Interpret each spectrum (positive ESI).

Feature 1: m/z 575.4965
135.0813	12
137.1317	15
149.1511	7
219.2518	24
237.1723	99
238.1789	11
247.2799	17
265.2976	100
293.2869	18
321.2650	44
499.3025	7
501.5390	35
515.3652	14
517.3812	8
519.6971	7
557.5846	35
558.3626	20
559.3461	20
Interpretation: Low-mass fragments fit 137.1317 C10H17+, 135.0813 C9H11O+. Retention 43.9 min.

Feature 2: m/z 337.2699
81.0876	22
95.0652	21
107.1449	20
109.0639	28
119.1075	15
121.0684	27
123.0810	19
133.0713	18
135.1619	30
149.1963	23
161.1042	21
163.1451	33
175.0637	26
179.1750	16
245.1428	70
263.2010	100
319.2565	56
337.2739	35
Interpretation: Low-mass fragments fit 123.0810 C8H11O+, 119.1075 C6H15O2+. Retention 44.0 min.

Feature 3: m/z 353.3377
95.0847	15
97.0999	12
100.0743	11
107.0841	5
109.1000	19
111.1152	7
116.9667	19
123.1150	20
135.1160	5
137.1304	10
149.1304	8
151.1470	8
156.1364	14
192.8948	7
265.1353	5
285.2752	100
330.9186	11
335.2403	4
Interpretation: Neutral losses: C5H8 to 285.2752. Low-mass fragments fit 135.1160 C10H15+, 95.0847 C7H11+. Retention 44.4 min.

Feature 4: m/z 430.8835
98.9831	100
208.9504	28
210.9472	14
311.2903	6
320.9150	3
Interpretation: Reads as inorganic or metal-containing ion. Confidence 0.80. Retention 44.5 min.

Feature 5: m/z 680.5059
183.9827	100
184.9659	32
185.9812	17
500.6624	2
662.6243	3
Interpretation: Reads as inorganic or metal-containing ion. Confidence 0.80. Retention 46.4 min.

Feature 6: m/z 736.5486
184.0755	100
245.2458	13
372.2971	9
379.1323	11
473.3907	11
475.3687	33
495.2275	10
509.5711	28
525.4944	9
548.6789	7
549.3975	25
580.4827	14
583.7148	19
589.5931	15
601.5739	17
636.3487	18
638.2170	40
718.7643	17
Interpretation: Fragment formulas: 601.5739 C37H77O5+, 184.0755 C12H10NO+. Tentative composition C39H79NO9P+. Retention 46.8 min.

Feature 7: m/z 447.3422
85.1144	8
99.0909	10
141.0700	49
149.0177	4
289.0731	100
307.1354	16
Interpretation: Low-mass fragments fit 141.0700 C11H9+, 99.0909 C5H11N2+. Retention 47.5 min.

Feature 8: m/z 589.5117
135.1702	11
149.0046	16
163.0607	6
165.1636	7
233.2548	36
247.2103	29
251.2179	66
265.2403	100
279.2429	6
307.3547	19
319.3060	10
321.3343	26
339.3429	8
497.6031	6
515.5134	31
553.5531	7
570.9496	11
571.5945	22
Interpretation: Neutral losses: C2H2O3 to 515.5134. Low-mass fragments fit 165.1636 C12H21+. Retention 47.6 min.

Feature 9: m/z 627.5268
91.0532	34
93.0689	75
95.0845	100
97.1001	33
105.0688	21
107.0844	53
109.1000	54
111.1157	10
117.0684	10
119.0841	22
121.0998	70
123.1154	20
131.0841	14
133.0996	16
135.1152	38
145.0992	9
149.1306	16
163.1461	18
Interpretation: Tentative composition C41H69O4+. What was isolated is the M+2 isotope of that ion. Retention 47.8 min.

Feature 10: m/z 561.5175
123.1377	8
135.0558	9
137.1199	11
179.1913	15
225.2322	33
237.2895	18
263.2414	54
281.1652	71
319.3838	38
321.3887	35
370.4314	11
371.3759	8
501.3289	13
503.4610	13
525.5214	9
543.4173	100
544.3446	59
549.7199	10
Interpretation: Unassigned. Retention 48.5 min.

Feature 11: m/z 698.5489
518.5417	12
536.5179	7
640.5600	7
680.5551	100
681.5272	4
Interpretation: Reads as inorganic or metal-containing ion. Confidence 0.65. Retention 49.0 min.

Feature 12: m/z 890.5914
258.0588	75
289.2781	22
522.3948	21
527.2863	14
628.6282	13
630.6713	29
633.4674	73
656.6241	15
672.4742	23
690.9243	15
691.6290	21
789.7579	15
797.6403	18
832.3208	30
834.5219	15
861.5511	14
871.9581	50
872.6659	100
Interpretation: Tentative composition C50H85NO10P+. Retention 49.6 min.

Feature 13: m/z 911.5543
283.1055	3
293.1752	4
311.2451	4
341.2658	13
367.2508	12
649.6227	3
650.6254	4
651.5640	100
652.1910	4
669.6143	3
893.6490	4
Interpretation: Tentative composition C52H79O13+. This ion alone may not settle the call. Some main peaks are unassigned, so the spectrum may be mixed. Retention 49.7 min.

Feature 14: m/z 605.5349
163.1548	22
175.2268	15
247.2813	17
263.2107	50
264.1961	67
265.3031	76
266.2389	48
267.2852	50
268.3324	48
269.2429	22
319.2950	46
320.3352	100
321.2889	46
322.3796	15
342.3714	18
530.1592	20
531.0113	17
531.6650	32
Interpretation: Low-mass fragments fit 163.1548 C6H19N4O+. Retention 50.6 min.

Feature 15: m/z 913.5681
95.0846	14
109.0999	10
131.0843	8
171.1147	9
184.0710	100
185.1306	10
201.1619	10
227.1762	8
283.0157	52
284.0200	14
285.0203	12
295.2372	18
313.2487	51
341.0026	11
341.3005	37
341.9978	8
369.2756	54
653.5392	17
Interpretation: Low-mass fragments fit 95.0846 C7H11+. Retention 50.8 min.

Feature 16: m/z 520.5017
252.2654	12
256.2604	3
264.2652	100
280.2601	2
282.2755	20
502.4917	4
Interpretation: Tentative composition C34H64NO2+. What was isolated is the M+2 isotope of that ion. Retention 51.0 min.

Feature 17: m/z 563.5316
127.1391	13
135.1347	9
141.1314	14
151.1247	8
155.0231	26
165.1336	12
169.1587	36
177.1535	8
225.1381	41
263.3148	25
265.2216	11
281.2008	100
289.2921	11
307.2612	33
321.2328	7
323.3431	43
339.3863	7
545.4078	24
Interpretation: Candidate ion formulas, none certain: C39H67N2+ 0.15. Retention 51.4 min.

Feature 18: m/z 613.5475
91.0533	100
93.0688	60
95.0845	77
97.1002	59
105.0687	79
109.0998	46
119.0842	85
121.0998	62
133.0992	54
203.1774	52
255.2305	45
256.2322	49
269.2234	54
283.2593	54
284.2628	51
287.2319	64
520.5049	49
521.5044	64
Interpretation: No annotation. Retention 52.5 min.

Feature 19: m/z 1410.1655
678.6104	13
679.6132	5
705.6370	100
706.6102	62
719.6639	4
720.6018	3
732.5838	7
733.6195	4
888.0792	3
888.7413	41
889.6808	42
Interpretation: Tentative composition C78H163N4O12P2+. This ion alone may not settle the call. Some main peaks are unassigned, so the spectrum may be mixed. Retention 52.8 min.

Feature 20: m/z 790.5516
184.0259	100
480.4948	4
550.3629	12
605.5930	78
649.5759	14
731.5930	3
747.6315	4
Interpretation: Tentative composition C42H79NO10P+. What was isolated is the M+2 isotope of that ion. Retention 54.4 min.

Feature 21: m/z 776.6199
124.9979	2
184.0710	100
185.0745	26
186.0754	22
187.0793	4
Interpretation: Tentative composition C43H87NO8P+. A better scan would help confirm this. Retention 55.0 min.

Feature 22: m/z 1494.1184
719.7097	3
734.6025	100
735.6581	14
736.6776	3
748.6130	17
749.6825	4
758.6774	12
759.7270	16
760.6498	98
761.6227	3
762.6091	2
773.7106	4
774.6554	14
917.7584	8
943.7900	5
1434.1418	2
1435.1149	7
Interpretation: Tentative composition C86H154N2NaO16+. This ion alone may not settle the call. Some main peaks are unassigned, so the spectrum may be mixed. Retention 55.5 min.

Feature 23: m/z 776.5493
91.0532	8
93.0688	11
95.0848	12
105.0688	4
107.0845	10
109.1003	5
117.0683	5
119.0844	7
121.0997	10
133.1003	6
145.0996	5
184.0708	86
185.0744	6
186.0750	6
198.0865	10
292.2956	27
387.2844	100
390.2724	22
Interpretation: Low-mass fragments fit 109.1003 C8H13+, 95.0848 C7H11+. Retention 56.3 min.

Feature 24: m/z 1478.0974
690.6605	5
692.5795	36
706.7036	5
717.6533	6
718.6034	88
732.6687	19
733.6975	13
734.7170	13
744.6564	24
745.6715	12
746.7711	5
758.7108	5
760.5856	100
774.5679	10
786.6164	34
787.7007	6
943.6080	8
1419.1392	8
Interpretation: Tentative composition C82H156N2NaO14P2+. This ion alone may not settle the call. Some main peaks are unassigned, so the spectrum may be mixed. Retention 56.6 min.

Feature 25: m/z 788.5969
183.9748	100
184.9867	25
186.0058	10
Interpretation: Tentative composition C44H85NO8P+. What was isolated is the M+2 isotope of that ion. Retention 57.1 min.

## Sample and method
Species: Homo sapiens
MS platform: LTQ Orbitrap Velos
Method: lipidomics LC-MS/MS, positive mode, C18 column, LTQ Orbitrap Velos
Treatment: pandemic H1N1 influenza virus (Cal04)
Material: cultured lung cells, lipid extract
Strain: Calu-3
Extract: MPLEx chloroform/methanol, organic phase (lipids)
Time: 24 h
Project: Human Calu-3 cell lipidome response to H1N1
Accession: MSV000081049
